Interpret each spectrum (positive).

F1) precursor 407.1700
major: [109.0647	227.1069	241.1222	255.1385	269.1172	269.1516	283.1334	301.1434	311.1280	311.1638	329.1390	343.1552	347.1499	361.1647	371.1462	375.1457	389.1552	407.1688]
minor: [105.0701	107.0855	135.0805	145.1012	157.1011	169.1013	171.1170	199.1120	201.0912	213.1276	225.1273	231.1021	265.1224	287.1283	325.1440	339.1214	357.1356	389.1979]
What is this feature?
Ion C21H27O8+, likely [M+H]+ of C21H26O8; structure open. Estimated probability 0.89. Retention time: 6.3 min.
Annotated peaks: 105.0701: C8H9+; 107.0855: C8H11+; 109.0647: C7H9O+; 135.0805: C9H11O+; 145.1012: C11H13+; 157.1011: C12H13+; 169.1013: C13H13+; 171.1170: C13H15+; 199.1120: C14H15O+; 201.0912: C13H13O2+; 213.1276: C15H17O+; 225.1273: C16H17O+; 227.1069: C15H15O2+; 231.1021: C14H15O3+; 241.1222: C16H17O2+; 255.1385: C17H19O2+; 265.1224: C18H17O2+; 269.1172: C17H17O3+; 283.1334: C18H19O3+; 287.1283: C17H19O4+; 301.1434: C18H21O4+; 311.1280: C19H19O4+ (loss of C2H8O4); 311.1638: C20H23O3+ (loss of CH4O5); 325.1440: C20H21O4+ (loss of CH6O4); 329.1390: C19H21O5+ (loss of C2H6O3); 343.1552: C20H23O5+ (loss of CH2O2 + H2O); 347.1499: C19H23O6+ (loss of C2H4O2); 361.1647: C20H25O6+ (loss of CH2O2); 407.1688: precursor

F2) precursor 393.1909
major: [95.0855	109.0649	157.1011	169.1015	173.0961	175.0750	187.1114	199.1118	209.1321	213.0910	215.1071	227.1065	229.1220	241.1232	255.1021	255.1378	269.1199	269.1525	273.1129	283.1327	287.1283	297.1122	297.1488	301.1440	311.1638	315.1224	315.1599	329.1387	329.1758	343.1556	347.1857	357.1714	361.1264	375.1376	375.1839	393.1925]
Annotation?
Ion C21H29O7+, likely [M+H]+ of C21H28O7; structure open. Estimated probability 0.87. Retention time: 6.4 min.
Annotated peaks: 95.0855: C7H11+; 109.0649: C7H9O+; 157.1011: C12H13+; 169.1015: C13H13+; 173.0961: C12H13O+; 175.0750: C11H11O2+; 187.1114: C13H15O+; 199.1118: C14H15O+; 209.1321: C16H17+; 213.0910: C14H13O2+; 215.1071: C14H15O2+; 227.1065: C15H15O2+; 229.1220: C15H17O2+; 241.1232: C16H17O2+; 255.1378: C17H19O2+; 273.1129: C16H17O4+; 283.1327: C18H19O3+; 287.1283: C17H19O4+; 297.1122: C18H17O4+ (loss of C3H12O3); 297.1488: C19H21O3+ (loss of C2H8O4); 301.1440: C18H21O4+ (loss of C3H8O3); 311.1638: C20H23O3+ (loss of CH6O4); 315.1224: C18H19O5+ (loss of C3H10O2); 315.1599: C19H23O4+ (loss of C2H6O3); 329.1387: C19H21O5+ (loss of C2H8O2); 329.1758: C20H25O4+ (loss of CH2O2 + H2O); 347.1857: C20H27O5+ (loss of CH2O2); 393.1925: precursor

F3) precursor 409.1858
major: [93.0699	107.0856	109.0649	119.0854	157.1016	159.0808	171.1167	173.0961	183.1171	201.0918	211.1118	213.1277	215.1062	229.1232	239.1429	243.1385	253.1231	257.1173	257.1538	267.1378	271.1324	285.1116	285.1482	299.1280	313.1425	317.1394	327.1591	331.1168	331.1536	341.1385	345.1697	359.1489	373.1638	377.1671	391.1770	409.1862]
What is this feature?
Ion C21H29O8+, likely [M+H]+ of C21H28O8; structure open. Estimated probability 0.94. Retention time: 6.3 min.
Annotated peaks: 93.0699: C7H9+; 107.0856: C8H11+; 109.0649: C7H9O+; 119.0854: C9H11+; 157.1016: C12H13+; 159.0808: C11H11O+; 171.1167: C13H15+; 173.0961: C12H13O+; 183.1171: C14H15+; 201.0918: C13H13O2+; 211.1118: C15H15O+; 213.1277: C15H17O+; 215.1062: C14H15O2+; 229.1232: C15H17O2+; 239.1429: C17H19O+; 243.1385: C16H19O2+; 257.1173: C16H17O3+; 257.1538: C17H21O2+; 267.1378: C18H19O2+; 271.1324: C17H19O3+; 285.1482: C18H21O3+; 299.1280: C18H19O4+; 317.1394: C18H21O5+ (loss of C3H8O3); 327.1591: C20H23O4+ (loss of CH6O4); 331.1536: C19H23O5+ (loss of C2H6O3); 341.1385: C20H21O5+ (loss of CH8O3); 345.1697: C20H25O5+ (loss of CH2O2 + H2O); 359.1489: C20H23O6+ (loss of CH6O2); 373.1638: C21H25O6+ (loss of 2 H2O); 409.1862: precursor

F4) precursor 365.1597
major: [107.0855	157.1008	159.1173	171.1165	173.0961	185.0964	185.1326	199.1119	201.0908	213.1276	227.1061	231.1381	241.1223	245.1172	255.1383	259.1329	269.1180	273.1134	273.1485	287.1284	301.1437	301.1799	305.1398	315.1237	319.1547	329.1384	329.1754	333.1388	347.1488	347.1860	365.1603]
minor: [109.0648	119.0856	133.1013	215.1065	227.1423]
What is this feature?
Ion C19H25O7+, likely [M+H]+ of C19H24O7; structure open. Estimated probability 0.88. Retention time: 6.2 min.
Annotated peaks: 107.0855: C8H11+; 109.0648: C7H9O+; 119.0856: C9H11+; 133.1013: C10H13+; 157.1008: C12H13+; 159.1173: C12H15+; 171.1165: C13H15+; 173.0961: C12H13O+; 185.0964: C13H13O+; 185.1326: C14H17+; 199.1119: C14H15O+; 201.0908: C13H13O2+; 213.1276: C15H17O+; 215.1065: C14H15O2+; 227.1061: C15H15O2+; 227.1423: C16H19O+; 231.1381: C15H19O2+; 241.1223: C16H17O2+; 245.1172: C15H17O3+; 255.1383: C17H19O2+; 259.1329: C16H19O3+; 269.1180: C17H17O3+ (loss of C2H8O4); 273.1485: C17H21O3+ (loss of C2H4O4); 287.1284: C17H19O4+ (loss of C2H6O3); 301.1437: C18H21O4+ (loss of CH2O2 + H2O); 315.1237: C18H19O5+ (loss of CH6O2); 319.1547: C18H23O5+ (loss of CH2O2); 329.1384: C19H21O5+ (loss of 2 H2O); 347.1488: C19H23O6+ (loss of H2O); 365.1603: precursor

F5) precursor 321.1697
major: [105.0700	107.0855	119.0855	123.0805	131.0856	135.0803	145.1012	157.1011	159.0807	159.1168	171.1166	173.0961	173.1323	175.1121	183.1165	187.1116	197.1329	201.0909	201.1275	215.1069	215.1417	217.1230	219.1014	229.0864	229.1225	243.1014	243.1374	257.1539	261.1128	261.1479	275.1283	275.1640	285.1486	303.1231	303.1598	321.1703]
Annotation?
Ion C18H25O5+, likely [M+H]+ of C18H24O5; structure open. Estimated probability 0.87. Retention time: 6.6 min.
Annotated peaks: 105.0700: C8H9+; 107.0855: C8H11+; 119.0855: C9H11+; 123.0805: C8H11O+; 131.0856: C10H11+; 135.0803: C9H11O+; 145.1012: C11H13+; 157.1011: C12H13+; 159.0807: C11H11O+; 159.1168: C12H15+; 171.1166: C13H15+; 173.0961: C12H13O+; 173.1323: C13H17+; 175.1121: C12H15O+; 183.1165: C14H15+; 187.1116: C13H15O+; 197.1329: C15H17+; 201.0909: C13H13O2+; 201.1275: C14H17O+; 215.1069: C14H15O2+; 217.1230: C14H17O2+; 219.1014: C13H15O3+; 229.1225: C15H17O2+ (loss of C3H8O3); 243.1014: C15H15O3+ (loss of C3H10O2); 243.1374: C16H19O2+ (loss of C2H6O3); 257.1539: C17H21O2+ (loss of CH2O2 + H2O); 261.1128: C15H17O4+ (loss of C3H8O); 261.1479: C16H21O3+ (loss of C2H4O2); 275.1283: C16H19O4+ (loss of C2H6O); 275.1640: C17H23O3+ (loss of CH2O2); 285.1486: C18H21O3+ (loss of 2 H2O); 303.1598: C18H23O4+ (loss of H2O); 321.1703: precursor

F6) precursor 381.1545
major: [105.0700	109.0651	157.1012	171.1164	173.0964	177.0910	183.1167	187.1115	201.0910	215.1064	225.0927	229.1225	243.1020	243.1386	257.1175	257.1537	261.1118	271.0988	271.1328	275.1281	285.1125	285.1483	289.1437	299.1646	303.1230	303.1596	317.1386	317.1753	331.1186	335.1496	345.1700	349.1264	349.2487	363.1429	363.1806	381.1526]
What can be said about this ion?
Best ion formula, uncertain: C19H25O8+. Estimated probability 0.84. Retention time: 6.2 min.
Annotated peaks: 105.0700: C8H9+; 109.0651: C7H9O+; 157.1012: C12H13+; 171.1164: C13H15+; 173.0964: C12H13O+; 177.0910: C11H13O2+; 183.1167: C14H15+; 187.1115: C13H15O+; 201.0910: C13H13O2+; 215.1064: C14H15O2+; 229.1225: C15H17O2+; 243.1020: C15H15O3+; 243.1386: C16H19O2+; 257.1175: C16H17O3+; 257.1537: C17H21O2+; 261.1118: C15H17O4+; 271.1328: C17H19O3+; 275.1281: C16H19O4+; 285.1125: C17H17O4+ (loss of C2H8O4); 285.1483: C18H21O3+ (loss of CH4O5); 289.1437: C17H21O4+ (loss of C2H4O4); 303.1230: C17H19O5+ (loss of C2H6O3); 303.1596: C18H23O4+ (loss of CH2O4); 317.1386: C18H21O5+ (loss of CH2O2 + H2O); 331.1186: C18H19O6+ (loss of CH6O2); 335.1496: C18H23O6+ (loss of CH2O2); 381.1526: precursor

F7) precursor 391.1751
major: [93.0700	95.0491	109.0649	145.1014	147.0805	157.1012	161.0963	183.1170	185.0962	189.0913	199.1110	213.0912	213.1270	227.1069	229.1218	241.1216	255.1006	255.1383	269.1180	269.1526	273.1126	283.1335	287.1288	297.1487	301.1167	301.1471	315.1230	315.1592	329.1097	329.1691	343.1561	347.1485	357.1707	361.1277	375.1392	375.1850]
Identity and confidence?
Ion C21H27O7+, likely [M+H]+ of C21H26O7; structure open. Estimated probability 0.71. Retention time: 6.3 min.
Annotated peaks: 93.0700: C7H9+; 95.0491: C6H7O+; 109.0649: C7H9O+; 145.1014: C11H13+; 147.0805: C10H11O+; 157.1012: C12H13+; 161.0963: C11H13O+; 183.1170: C14H15+; 185.0962: C13H13O+; 189.0913: C12H13O2+; 199.1110: C14H15O+; 213.0912: C14H13O2+; 213.1270: C15H17O+; 227.1069: C15H15O2+; 229.1218: C15H17O2+; 241.1216: C16H17O2+; 255.1383: C17H19O2+; 269.1180: C17H17O3+; 273.1126: C16H17O4+; 283.1335: C18H19O3+; 287.1288: C17H19O4+; 297.1487: C19H21O3+ (loss of C2H6O4); 315.1230: C18H19O5+ (loss of C3H8O2); 315.1592: C19H23O4+ (loss of C2H4O3); 347.1485: C19H23O6+ (loss of C2H4O); 361.1277: C19H21O7+ (loss of C2H6)

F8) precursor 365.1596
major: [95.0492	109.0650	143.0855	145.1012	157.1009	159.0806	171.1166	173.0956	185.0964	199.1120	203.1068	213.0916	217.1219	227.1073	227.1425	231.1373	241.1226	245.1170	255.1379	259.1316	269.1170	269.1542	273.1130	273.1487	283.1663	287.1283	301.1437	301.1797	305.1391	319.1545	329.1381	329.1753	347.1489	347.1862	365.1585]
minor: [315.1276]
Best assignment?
Ion C19H25O7+, likely [M+H]+ of C19H24O7; structure open. Estimated probability 0.87. Retention time: 6.4 min.
Annotated peaks: 95.0492: C6H7O+; 109.0650: C7H9O+; 143.0855: C11H11+; 145.1012: C11H13+; 157.1009: C12H13+; 159.0806: C11H11O+; 171.1166: C13H15+; 173.0956: C12H13O+; 185.0964: C13H13O+; 199.1120: C14H15O+; 203.1068: C13H15O2+; 213.0916: C14H13O2+; 217.1219: C14H17O2+; 227.1073: C15H15O2+; 227.1425: C16H19O+; 231.1373: C15H19O2+; 241.1226: C16H17O2+; 245.1170: C15H17O3+; 255.1379: C17H19O2+; 269.1170: C17H17O3+ (loss of C2H8O4); 269.1542: C18H21O2+ (loss of CH4O5); 273.1130: C16H17O4+ (loss of C3H8O3); 273.1487: C17H21O3+ (loss of C2H4O4); 287.1283: C17H19O4+ (loss of C2H6O3); 301.1437: C18H21O4+ (loss of CH2O2 + H2O); 305.1391: C17H21O5+ (loss of C2H4O2); 319.1545: C18H23O5+ (loss of CH2O2); 329.1381: C19H21O5+ (loss of 2 H2O); 347.1489: C19H23O6+ (loss of H2O); 365.1585: precursor

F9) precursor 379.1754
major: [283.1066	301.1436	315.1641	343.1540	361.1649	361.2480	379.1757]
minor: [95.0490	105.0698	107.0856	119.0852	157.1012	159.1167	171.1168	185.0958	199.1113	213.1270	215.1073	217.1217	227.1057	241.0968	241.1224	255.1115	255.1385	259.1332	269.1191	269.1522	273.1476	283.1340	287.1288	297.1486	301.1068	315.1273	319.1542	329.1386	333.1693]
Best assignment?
Ion C20H27O7+, likely [M+H]+ of C20H26O7; structure open. Estimated probability 0.93. Retention time: 6.4 min.
Annotated peaks: 95.0490: C6H7O+; 105.0698: C8H9+; 107.0856: C8H11+; 119.0852: C9H11+; 157.1012: C12H13+; 159.1167: C12H15+; 171.1168: C13H15+; 185.0958: C13H13O+; 199.1113: C14H15O+; 213.1270: C15H17O+; 215.1073: C14H15O2+; 217.1217: C14H17O2+; 241.1224: C16H17O2+; 255.1385: C17H19O2+; 259.1332: C16H19O3+; 283.1340: C18H19O3+ (loss of C2H8O4); 287.1288: C17H19O4+ (loss of C3H8O3); 297.1486: C19H21O3+ (loss of CH6O4); 301.1068: C17H17O5+ (loss of C3H10O2); 301.1436: C18H21O4+ (loss of C2H6O3); 319.1542: C18H23O5+ (loss of C2H4O2); 329.1386: C19H21O5+ (loss of CH6O2); 333.1693: C19H25O5+ (loss of CH2O2); 343.1540: C20H23O5+ (loss of 2 H2O); 361.1649: C20H25O6+ (loss of H2O); 379.1757: precursor

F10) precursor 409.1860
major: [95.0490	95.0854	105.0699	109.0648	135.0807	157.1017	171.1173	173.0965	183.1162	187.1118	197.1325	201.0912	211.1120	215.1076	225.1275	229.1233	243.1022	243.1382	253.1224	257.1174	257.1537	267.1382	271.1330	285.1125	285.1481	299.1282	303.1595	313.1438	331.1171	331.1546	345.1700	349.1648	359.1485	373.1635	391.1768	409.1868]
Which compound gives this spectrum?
Ion C21H29O8+, likely [M+H]+ of C21H28O8; structure open. Estimated probability 0.96. Retention time: 6.5 min.
Annotated peaks: 95.0490: C6H7O+; 95.0854: C7H11+; 105.0699: C8H9+; 109.0648: C7H9O+; 135.0807: C9H11O+; 157.1017: C12H13+; 171.1173: C13H15+; 173.0965: C12H13O+; 183.1162: C14H15+; 187.1118: C13H15O+; 197.1325: C15H17+; 201.0912: C13H13O2+; 211.1120: C15H15O+; 215.1076: C14H15O2+; 225.1275: C16H17O+; 229.1233: C15H17O2+; 243.1022: C15H15O3+; 243.1382: C16H19O2+; 257.1174: C16H17O3+; 257.1537: C17H21O2+; 267.1382: C18H19O2+; 271.1330: C17H19O3+; 285.1481: C18H21O3+; 299.1282: C18H19O4+; 303.1595: C18H23O4+; 313.1438: C19H21O4+ (loss of C2H8O4); 331.1171: C18H19O6+ (loss of C3H10O2); 331.1546: C19H23O5+ (loss of C2H6O3); 345.1700: C20H25O5+ (loss of CH2O2 + H2O); 349.1648: C19H25O6+ (loss of C2H4O2); 359.1485: C20H23O6+ (loss of CH6O2); 409.1868: precursor

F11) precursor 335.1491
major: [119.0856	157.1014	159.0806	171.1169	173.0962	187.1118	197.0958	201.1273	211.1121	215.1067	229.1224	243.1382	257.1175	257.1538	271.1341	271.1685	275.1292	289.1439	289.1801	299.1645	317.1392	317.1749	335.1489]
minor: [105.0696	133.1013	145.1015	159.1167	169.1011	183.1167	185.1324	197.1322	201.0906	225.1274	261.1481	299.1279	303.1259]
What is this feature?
Ion C18H23O6+, likely [M+H]+ of C18H22O6; structure open. Estimated probability 0.74. Retention time: 6.5 min.
Annotated peaks: 105.0696: C8H9+; 119.0856: C9H11+; 133.1013: C10H13+; 145.1015: C11H13+; 157.1014: C12H13+; 159.0806: C11H11O+; 159.1167: C12H15+; 169.1011: C13H13+; 171.1169: C13H15+; 173.0962: C12H13O+; 183.1167: C14H15+; 185.1324: C14H17+; 187.1118: C13H15O+; 197.0958: C14H13O+; 197.1322: C15H17+; 201.0906: C13H13O2+; 201.1273: C14H17O+; 211.1121: C15H15O+; 215.1067: C14H15O2+; 225.1274: C16H17O+; 229.1224: C15H17O2+; 243.1382: C16H19O2+ (loss of C2H4O4); 257.1175: C16H17O3+ (loss of C2H6O3); 257.1538: C17H21O2+ (loss of CH2O4); 261.1481: C16H21O3+ (loss of C2H2O3); 289.1439: C17H21O4+ (loss of CH2O2); 299.1279: C18H19O4+ (loss of 2 H2O); 317.1392: C18H21O5+ (loss of H2O); 335.1489: precursor

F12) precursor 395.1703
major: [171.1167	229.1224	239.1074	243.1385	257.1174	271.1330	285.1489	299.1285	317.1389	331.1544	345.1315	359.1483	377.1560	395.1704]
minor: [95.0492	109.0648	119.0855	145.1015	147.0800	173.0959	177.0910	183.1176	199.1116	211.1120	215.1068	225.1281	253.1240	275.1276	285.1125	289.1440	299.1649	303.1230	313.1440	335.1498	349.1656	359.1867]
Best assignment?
Ion C20H27O8+, likely [M+H]+ of C20H26O8; structure open. Estimated probability 0.95. Retention time: 6.2 min.
Annotated peaks: 95.0492: C6H7O+; 109.0648: C7H9O+; 119.0855: C9H11+; 145.1015: C11H13+; 147.0800: C10H11O+; 171.1167: C13H15+; 173.0959: C12H13O+; 177.0910: C11H13O2+; 183.1176: C14H15+; 199.1116: C14H15O+; 211.1120: C15H15O+; 215.1068: C14H15O2+; 225.1281: C16H17O+; 229.1224: C15H17O2+; 243.1385: C16H19O2+; 257.1174: C16H17O3+; 271.1330: C17H19O3+; 275.1276: C16H19O4+; 285.1125: C17H17O4+; 285.1489: C18H21O3+; 289.1440: C17H21O4+; 299.1285: C18H19O4+ (loss of C2H8O4); 299.1649: C19H23O3+ (loss of CH4O5); 303.1230: C17H19O5+ (loss of C3H8O3); 313.1440: C19H21O4+ (loss of CH6O4); 317.1389: C18H21O5+ (loss of C2H6O3); 331.1544: C19H23O5+ (loss of CH2O2 + H2O); 335.1498: C18H23O6+ (loss of C2H4O2); 349.1656: C19H25O6+ (loss of CH2O2); 359.1483: C20H23O6+ (loss of 2 H2O); 395.1704: precursor

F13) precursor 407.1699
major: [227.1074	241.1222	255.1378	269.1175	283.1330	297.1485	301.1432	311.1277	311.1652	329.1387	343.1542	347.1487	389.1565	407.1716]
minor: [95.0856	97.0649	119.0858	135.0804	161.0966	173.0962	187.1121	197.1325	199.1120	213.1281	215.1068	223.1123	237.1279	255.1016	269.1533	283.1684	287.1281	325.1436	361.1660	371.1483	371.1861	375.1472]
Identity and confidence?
Ion C21H27O8+, likely [M+H]+ of C21H26O8; structure open. Estimated probability 0.87. Retention time: 6.2 min.
Annotated peaks: 95.0856: C7H11+; 97.0649: C6H9O+; 119.0858: C9H11+; 135.0804: C9H11O+; 161.0966: C11H13O+; 173.0962: C12H13O+; 187.1121: C13H15O+; 197.1325: C15H17+; 199.1120: C14H15O+; 213.1281: C15H17O+; 215.1068: C14H15O2+; 223.1123: C16H15O+; 227.1074: C15H15O2+; 237.1279: C17H17O+; 241.1222: C16H17O2+; 255.1016: C16H15O3+; 255.1378: C17H19O2+; 269.1175: C17H17O3+; 269.1533: C18H21O2+; 283.1330: C18H19O3+; 287.1281: C17H19O4+; 297.1485: C19H21O3+; 301.1432: C18H21O4+; 311.1277: C19H19O4+ (loss of C2H8O4); 311.1652: C20H23O3+ (loss of CH4O5); 325.1436: C20H21O4+ (loss of CH6O4); 329.1387: C19H21O5+ (loss of C2H6O3); 343.1542: C20H23O5+ (loss of CH2O2 + H2O); 347.1487: C19H23O6+ (loss of C2H4O2); 371.1483: C21H23O6+ (loss of 2 H2O); 407.1716: precursor

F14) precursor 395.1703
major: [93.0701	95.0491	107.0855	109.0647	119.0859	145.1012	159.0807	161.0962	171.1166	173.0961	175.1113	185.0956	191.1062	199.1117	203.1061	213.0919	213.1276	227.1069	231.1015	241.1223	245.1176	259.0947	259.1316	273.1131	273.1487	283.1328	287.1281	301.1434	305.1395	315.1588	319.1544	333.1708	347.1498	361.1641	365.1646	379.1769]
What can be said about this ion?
Ion C20H27O8+, likely [M+H]+ of C20H26O8; structure open. Estimated probability 0.79. Retention time: 6.5 min.
Annotated peaks: 93.0701: C7H9+; 95.0491: C6H7O+; 107.0855: C8H11+; 109.0647: C7H9O+; 119.0859: C9H11+; 145.1012: C11H13+; 159.0807: C11H11O+; 161.0962: C11H13O+; 171.1166: C13H15+; 173.0961: C12H13O+; 175.1113: C12H15O+; 185.0956: C13H13O+; 191.1062: C12H15O2+; 199.1117: C14H15O+; 203.1061: C13H15O2+; 213.0919: C14H13O2+; 213.1276: C15H17O+; 227.1069: C15H15O2+; 231.1015: C14H15O3+; 241.1223: C16H17O2+; 245.1176: C15H17O3+; 273.1131: C16H17O4+; 273.1487: C17H21O3+; 283.1328: C18H19O3+; 287.1281: C17H19O4+; 301.1434: C18H21O4+ (loss of C2H6O4); 305.1395: C17H21O5+ (loss of C3H6O3); 315.1588: C19H23O4+ (loss of CH4O4); 319.1544: C18H23O5+ (loss of C2H4O3); 333.1708: C19H25O5+ (loss of CH2O3); 347.1498: C19H23O6+ (loss of CH4O2)

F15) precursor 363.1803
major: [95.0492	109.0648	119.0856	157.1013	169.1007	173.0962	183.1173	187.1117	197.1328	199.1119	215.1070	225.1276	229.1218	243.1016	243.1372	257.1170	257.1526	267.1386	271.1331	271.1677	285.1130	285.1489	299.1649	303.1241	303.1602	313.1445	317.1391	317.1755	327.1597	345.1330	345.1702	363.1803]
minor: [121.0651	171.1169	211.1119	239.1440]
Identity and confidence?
Composition C20H27O6+; not identified further. This scan alone may not settle the call. Estimated probability 0.98. Retention time: 6.4 min.
Annotated peaks: 95.0492: C6H7O+; 109.0648: C7H9O+; 119.0856: C9H11+; 121.0651: C8H9O+; 157.1013: C12H13+; 169.1007: C13H13+; 171.1169: C13H15+; 173.0962: C12H13O+; 183.1173: C14H15+; 187.1117: C13H15O+; 197.1328: C15H17+; 199.1119: C14H15O+; 211.1119: C15H15O+; 215.1070: C14H15O2+; 225.1276: C16H17O+; 229.1218: C15H17O2+; 239.1440: C17H19O+; 243.1016: C15H15O3+; 243.1372: C16H19O2+; 257.1170: C16H17O3+; 267.1386: C18H19O2+ (loss of C2H8O4); 271.1331: C17H19O3+ (loss of C3H8O3); 285.1130: C17H17O4+ (loss of C3H10O2); 285.1489: C18H21O3+ (loss of C2H6O3); 299.1649: C19H23O3+ (loss of CH2O2 + H2O); 303.1602: C18H23O4+ (loss of C2H4O2); 313.1445: C19H21O4+ (loss of CH6O2); 317.1391: C18H21O5+ (loss of C2H6O); 317.1755: C19H25O4+ (loss of CH2O2); 327.1597: C20H23O4+ (loss of 2 H2O); 345.1702: C20H25O5+ (loss of H2O); 363.1803: precursor

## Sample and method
Source given for the study: environmental samples
Instrument: Q Exactive
Study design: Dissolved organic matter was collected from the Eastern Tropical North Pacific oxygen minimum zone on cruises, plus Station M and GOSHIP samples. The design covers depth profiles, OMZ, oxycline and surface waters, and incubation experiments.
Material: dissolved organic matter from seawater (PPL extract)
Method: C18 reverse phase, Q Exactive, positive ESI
Extract: solid phase extraction (PPL), methanol
Study: Lab ETNP 2017 and 2018
